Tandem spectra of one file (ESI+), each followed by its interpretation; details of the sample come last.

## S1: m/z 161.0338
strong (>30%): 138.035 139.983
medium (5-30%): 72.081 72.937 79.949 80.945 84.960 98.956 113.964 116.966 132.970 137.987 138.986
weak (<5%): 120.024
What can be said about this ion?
Likely inorganic or metal-containing ion. tR 3.1 min.

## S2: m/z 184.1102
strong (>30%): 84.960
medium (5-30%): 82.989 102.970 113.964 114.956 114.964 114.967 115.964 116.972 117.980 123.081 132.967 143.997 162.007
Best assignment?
By mass alone: 123.081 C8H11O+. tR 3.1 min.

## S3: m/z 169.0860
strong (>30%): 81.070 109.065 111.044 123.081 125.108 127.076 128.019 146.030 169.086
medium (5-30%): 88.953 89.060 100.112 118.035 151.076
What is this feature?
Ion C9H13O3+, likely [M+H]+ of C9H12O3; structure open. tR 3.1 min.
Annotated peaks: 169.086 C9H13O3+ precursor; 151.076 C9H11O2+ loss of H2O; 127.076 C7H11O2+ loss of C2H2O; 123.081 C8H11O+ loss of CH2O2; 111.044 C6H7O2+ loss of C3H6O; 109.065 C7H9O+ loss of C2H4O2; 89.060 C4H9O2+ loss of C5H4O; 81.070 C6H9+ loss of C3H4O3
Candidates for C9H12O3 [M+H]+, with the chance of each: 3,5-dimethyl-5-(2-oxopropyl)furan-2-one, CC(=O)CC1(C)C=C(C)C(=O)O1: 0.13; 3-methyl-2-(3-oxobutyl)-2H-furan-5-one, CC(=O)CCC1OC(=O)C=C1C: 0.08; CC(=O)CCC1=C(C)COC1=O (in silico): 0.07; CC(=O)CC1OC(=O)C(C)=C1C (in silico): 0.03; something else: 0.69

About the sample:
Mass spectrometer: Q Exactive
Study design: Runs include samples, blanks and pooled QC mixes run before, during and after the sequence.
Title: Laboratory UC Berkeley Metabolomics
Keywords: metabolomics, LC/MS
MassIVE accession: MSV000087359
